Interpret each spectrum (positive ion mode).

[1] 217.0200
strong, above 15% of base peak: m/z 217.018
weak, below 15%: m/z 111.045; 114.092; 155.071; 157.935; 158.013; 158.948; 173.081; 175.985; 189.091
Formula: undetermined. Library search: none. Elutes at 87.4 min.

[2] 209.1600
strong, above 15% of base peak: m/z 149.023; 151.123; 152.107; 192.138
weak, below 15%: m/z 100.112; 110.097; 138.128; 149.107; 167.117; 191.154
Formula: undetermined. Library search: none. Elutes at 87.4 min.

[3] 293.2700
strong, above 15% of base peak: m/z 236.237 [C16H30N+ loss of CH3N3]
weak, below 15%: m/z 124.831; 154.940; 156.140; 205.196; 222.141; 249.283
Ion C17H33N4+, likely [M+H]+ of C17H32N4; structure open. This scan alone may not settle the call. (p = 0.89). Elutes at 87.5 min.

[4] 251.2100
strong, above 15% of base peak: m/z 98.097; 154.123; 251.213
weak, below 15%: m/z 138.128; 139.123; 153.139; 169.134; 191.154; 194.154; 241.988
Formula candidates: C15H27N2O+ 0.68. If right, neutral C15H26N2O, [M+H]+. Under C15H27N2O+: main product ions: 194.154 C12H20NO+, 191.154 C12H19N2+, 169.134 C9H17N2O+, 154.123 C9H16NO+, 153.139 C9H17N2+, 139.123 C8H15N2+, 138.128 C9H16N+, 98.097 C6H12N+. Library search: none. Elutes at 87.5 min.

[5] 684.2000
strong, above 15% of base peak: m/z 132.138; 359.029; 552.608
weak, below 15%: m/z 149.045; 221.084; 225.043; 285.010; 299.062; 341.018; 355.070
Reads as siloxane background ion. (p = 0.95). Elutes at 87.5 min.

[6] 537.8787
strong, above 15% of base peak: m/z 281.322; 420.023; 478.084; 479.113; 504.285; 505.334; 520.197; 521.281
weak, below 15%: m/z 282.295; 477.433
Reads as inorganic or metal-containing ion. This scan alone may not settle the call. (p = 0.78). Elutes at 87.7 min.

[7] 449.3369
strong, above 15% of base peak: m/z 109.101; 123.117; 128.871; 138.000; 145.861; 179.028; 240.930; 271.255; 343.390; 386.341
Tentative composition C26H45N2O4+. Elutes at 87.7 min.

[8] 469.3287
strong, above 15% of base peak: m/z 469.329 [C28H46NaO4+ (precursor)]
weak, below 15%: m/z 95.086 [C7H11+]; 97.101 [C7H13+]; 111.045 [C6H7O2+]; 139.077; 157.086 [C8H13O3+]; 212.237; 296.330; 329.173 [C18H26NaO4+ loss of C10H20]; 450.509
Tentative composition C28H46NaO4+. (p = 0.76). Elutes at 87.8 min.
Chance of each structure for C28H46O4 [M+Na]+: bis(2-propylheptyl) benzene-1,2-dicarboxylate, CCCCCC(CCC)COC(=O)c1ccccc1C(=O)OCC(CCC)CCCCC, p=0.06; bis(3,7-dimethyloctyl) benzene-1,2-dicarboxylate, CC(C)CCCC(C)CCOC(=O)c1ccccc1C(=O)OCCC(C)CCCC(C)C, p=0.05; bis(5-methyl-2-propan-2-ylhexyl) benzene-1,2-dicarboxylate, CC(C)CCC(COC(=O)c1ccccc1C(=O)OCC(CCC(C)C)C(C)C)C(C)C, p=0.04; Didecyl phthalate, CCCCCCCCCCOC(=O)c1ccccc1C(=O)OCCCCCCCCCC, p=0.03; something else, p=0.82

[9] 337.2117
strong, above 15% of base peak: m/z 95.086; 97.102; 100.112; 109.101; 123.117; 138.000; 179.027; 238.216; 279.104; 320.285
Fragments with one fitting formula: 123.117 C9H15+, 109.101 C8H13+, 100.112 C6H14N+, 97.102 C7H13+, 95.086 C7H11+. Formula candidates: C18H29N2O4+ 0.12. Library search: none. Elutes at 87.9 min.

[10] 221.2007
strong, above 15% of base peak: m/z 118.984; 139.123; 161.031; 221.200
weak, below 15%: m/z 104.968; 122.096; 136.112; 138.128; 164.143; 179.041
Tentative composition C14H25N2+. Another ion of the same compound would help confirm this. Elutes at 88.0 min.

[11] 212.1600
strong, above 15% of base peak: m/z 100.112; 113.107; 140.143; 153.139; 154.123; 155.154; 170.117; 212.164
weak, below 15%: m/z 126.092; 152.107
Formula: undetermined. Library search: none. Elutes at 88.0 min.

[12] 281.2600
strong, above 15% of base peak: m/z 182.154 [C11H20NO+ loss of C6H13N]; 224.201 [C14H26NO+ loss of C3H7N]; 281.259 [C17H33N2O+ (precursor)]
weak, below 15%: m/z 100.112 [C6H14N+ loss of C11H19NO]; 126.128 [C8H16N+ loss of C9H17NO]; 140.144 [C9H18N+ loss of C8H15NO]; 141.147; 164.144 [C11H18N+ loss of C6H15NO]; 238.217 [C15H28NO+ loss of C2H5N]; 264.232 [C17H30NO+ loss of NH3]
Ion C17H33N2O+, likely [M+H]+ of C17H32N2O; structure open. (p = 0.73). Elutes at 88.0 min.

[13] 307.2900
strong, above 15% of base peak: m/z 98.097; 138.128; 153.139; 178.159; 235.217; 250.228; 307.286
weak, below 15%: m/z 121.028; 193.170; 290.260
Fragments with one fitting formula: 98.097 C6H12N+. Formula: undetermined. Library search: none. Elutes at 88.0 min.

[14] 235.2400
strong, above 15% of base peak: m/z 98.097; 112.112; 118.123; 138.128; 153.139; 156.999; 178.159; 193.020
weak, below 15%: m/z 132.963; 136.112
The ion at 118.123 would be the monomer if this is a proton-bound dimer. Fragments with one fitting formula: 118.123 C6H16NO+. Formula: undetermined. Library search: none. Elutes at 88.2 min.

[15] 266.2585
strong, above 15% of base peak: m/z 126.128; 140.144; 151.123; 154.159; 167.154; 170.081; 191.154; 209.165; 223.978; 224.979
Fragments with one fitting formula: 167.154 C10H19N2+, 154.159 C10H20N+, 151.123 C9H15N2+, 140.144 C9H18N+, 126.128 C8H16N+. Formula candidates: C16H32N3+ 0.11. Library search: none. Elutes at 88.2 min.

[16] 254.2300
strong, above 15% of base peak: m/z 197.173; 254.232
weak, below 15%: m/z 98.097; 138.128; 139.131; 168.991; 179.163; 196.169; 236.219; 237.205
Tentative composition C15H29N2O+. What was isolated is the M+1 isotope of that ion. Elutes at 88.3 min.

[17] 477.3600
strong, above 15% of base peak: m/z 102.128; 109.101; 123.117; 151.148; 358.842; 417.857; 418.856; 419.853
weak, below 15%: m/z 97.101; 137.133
Fragments with one fitting formula: 151.148 C11H19+, 137.133 C10H17+, 123.117 C9H15+, 109.101 C8H13+, 102.128 C6H16N+, 97.101 C7H13+. Formula: undetermined. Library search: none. Elutes at 88.3 min.

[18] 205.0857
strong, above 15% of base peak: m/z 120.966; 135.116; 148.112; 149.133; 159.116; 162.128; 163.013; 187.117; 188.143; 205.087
Tentative composition C12H13O3+. This scan alone may not settle the call. Elutes at 88.5 min.

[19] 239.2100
strong, above 15% of base peak: m/z 182.154 [C11H20NO+ loss of C3H7N]; 239.212 [C14H27N2O+ (precursor)]
weak, below 15%: m/z 124.112 [C8H14N+ loss of C6H13NO]; 138.128 [C9H16N+ loss of C5H11NO]; 139.112 [C9H15O+ loss of C5H12N2]; 164.144 [C11H18N+ loss of C3H9NO]; 196.170 [C12H22NO+ loss of C2H5N]; 197.041; 221.201 [C14H25N2+ loss of H2O]; 222.185 [C14H24NO+ loss of NH3]
Ion C14H27N2O+, likely [M+H]+ of C14H26N2O; structure open. (p = 0.71). Elutes at 88.5 min.

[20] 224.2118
strong, above 15% of base peak: m/z 125.107 [C7H13N2+ loss of C6H13N]; 164.143 [C11H18N+ loss of C2H8N2]; 167.154 [C10H19N2+ loss of C3H7N]; 182.154
weak, below 15%: m/z 98.096 [C6H12N+ loss of C7H14N2]; 124.112 [C8H14N+ loss of C5H12N2]; 152.143 [C10H18N+ loss of C3H8N2]; 164.107; 181.169 [C11H21N2+ loss of C2H5N]; 207.185 [C13H23N2+ loss of NH3]
Ion C13H26N3+, likely [M+H]+ of C13H25N3; structure open. (p = 0.87). Elutes at 88.5 min.
Chance of each structure for C13H25N3 [M+H]+: CC(C)C1N2CC3(C)CN1CC(C)(C2)C3N, p=0.11; something else, p=0.89

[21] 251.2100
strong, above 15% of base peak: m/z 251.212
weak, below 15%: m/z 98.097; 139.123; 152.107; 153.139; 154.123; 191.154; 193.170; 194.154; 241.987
Formula candidates: C15H27N2O+ 0.82. If right, neutral C15H26N2O, [M+H]+. Under C15H27N2O+: assigned ions: 194.154 C12H20NO+, 193.170 C12H21N2+, 191.154 C12H19N2+, 154.123 C9H16NO+, 153.139 C9H17N2+, 152.107 C9H14NO+, 139.123 C8H15N2+, 98.097 C6H12N+. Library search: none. Elutes at 88.6 min.

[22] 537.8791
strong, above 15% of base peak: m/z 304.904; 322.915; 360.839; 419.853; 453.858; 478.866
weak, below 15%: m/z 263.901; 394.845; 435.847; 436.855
Reads as inorganic or metal-containing ion. (p = 0.80). Elutes at 88.7 min.

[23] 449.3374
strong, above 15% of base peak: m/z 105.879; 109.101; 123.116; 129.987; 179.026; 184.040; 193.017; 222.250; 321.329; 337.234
Tentative composition C26H45N2O4+. This scan alone may not settle the call. Elutes at 88.7 min.

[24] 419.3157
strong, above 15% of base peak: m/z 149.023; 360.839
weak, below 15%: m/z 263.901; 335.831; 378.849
Ion C26H43O4+, likely [M+H]+ of C26H42O4; structure open. Some main peaks are unassigned, so the spectrum may be mixed. Elutes at 88.9 min.

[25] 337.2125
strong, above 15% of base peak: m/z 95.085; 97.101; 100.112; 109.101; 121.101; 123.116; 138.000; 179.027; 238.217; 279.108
Fragments with one fitting formula: 123.116 C9H15+, 121.101 C9H13+, 109.101 C8H13+, 100.112 C6H14N+, 97.101 C7H13+, 95.085 C7H11+. Formula: undetermined. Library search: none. Elutes at 88.9 min.

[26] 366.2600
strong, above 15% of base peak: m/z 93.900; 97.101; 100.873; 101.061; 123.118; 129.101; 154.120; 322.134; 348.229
Fragments with one fitting formula: 123.118 C9H15+, 101.061 C5H9O2+, 97.101 C7H13+. Formula: undetermined. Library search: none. Elutes at 89.0 min.

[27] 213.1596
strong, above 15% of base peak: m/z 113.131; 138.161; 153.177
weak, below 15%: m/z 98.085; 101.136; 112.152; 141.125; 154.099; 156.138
Tentative composition C11H21N2O2+. This scan alone may not settle the call. Some main peaks are unassigned, so the spectrum may be mixed. Elutes at 89.0 min.

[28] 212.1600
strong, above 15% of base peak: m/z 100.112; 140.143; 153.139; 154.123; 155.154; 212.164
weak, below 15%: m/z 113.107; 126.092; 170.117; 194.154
Formula: undetermined. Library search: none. Elutes at 89.0 min.

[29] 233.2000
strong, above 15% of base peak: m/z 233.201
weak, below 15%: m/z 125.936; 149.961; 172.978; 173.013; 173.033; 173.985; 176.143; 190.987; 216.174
Mass differences fit NH3 to 216.174. Formula: undetermined. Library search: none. Elutes at 89.1 min.

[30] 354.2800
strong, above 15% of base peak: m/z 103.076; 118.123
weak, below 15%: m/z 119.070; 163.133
Fragments with one fitting formula: 163.133 C8H19O3+, 118.123 C6H16NO+. Formula: undetermined. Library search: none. Elutes at 89.2 min.

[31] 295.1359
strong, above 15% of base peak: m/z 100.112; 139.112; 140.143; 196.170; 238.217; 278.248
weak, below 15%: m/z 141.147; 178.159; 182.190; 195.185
Fragments with one fitting formula: 100.112 C6H14N+. Formula: undetermined. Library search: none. Elutes at 89.2 min.

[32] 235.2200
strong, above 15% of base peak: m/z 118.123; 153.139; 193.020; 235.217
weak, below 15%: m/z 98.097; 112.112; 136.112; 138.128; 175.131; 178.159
Formula: undetermined. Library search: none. Elutes at 89.3 min.

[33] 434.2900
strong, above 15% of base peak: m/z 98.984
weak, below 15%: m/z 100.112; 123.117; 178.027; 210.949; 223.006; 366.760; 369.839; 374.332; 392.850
Fragments with one fitting formula: 123.117 C9H15+, 100.112 C6H14N+. Formula: undetermined. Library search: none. Elutes at 89.3 min.

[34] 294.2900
strong, above 15% of base peak: m/z 140.143 [C9H18N+ loss of C9H18N2]; 180.175 [C12H22N+ loss of C6H14N2]; 182.190 [C12H24N+ loss of C6H12N2]; 195.186 [C12H23N2+ loss of C6H13N]; 237.232 [C15H29N2+ loss of C3H7N]; 294.291 [C18H36N3+ (precursor)]
weak, below 15%: m/z 138.128; 165.146; 167.131; 197.201 [C12H25N2+ loss of C6H11N]
Ion C18H36N3+, likely [M+H]+ of C18H35N3; structure open. (p = 0.87). Elutes at 89.4 min.

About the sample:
Organism: Homo sapiens
Acquired on: LTQ Orbitrap Velos
Sample metadata: treatment: icMERS-CoV infection; method: lipidomics LC-MS/MS positive mode, HSS T3 column, LTQ Orbitrap Velos; material: primary human airway epithelial cells; time: 12 h
Data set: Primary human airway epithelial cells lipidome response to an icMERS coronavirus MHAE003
